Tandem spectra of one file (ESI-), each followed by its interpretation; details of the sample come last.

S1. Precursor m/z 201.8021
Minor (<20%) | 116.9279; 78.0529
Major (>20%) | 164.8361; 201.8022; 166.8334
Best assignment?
Likely inorganic or metal-containing ion. Estimated probability 0.80. tR 2.4 min. Collision energy 57.

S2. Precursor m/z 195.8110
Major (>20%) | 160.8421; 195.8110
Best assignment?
Likely inorganic or metal-containing ion. Estimated probability 0.80. tR 2.4 min. Collision energy 57.

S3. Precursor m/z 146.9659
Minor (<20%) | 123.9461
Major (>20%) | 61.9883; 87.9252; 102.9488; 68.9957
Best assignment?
Likely inorganic or metal-containing ion. A better scan would help confirm this. Estimated probability 0.78. The spectrum may be mixed. tR 2.4 min. Collision energy 57.

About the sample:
Organism or sample type: Homo sapiens
Instrument: Thermo Q Exactive HF hybrid Orbitrap
Time: 4 days
Strain: A549
Treatment: mock infection (DMEM only)
Material: A549 cells
Run details: genotype: Human
Project: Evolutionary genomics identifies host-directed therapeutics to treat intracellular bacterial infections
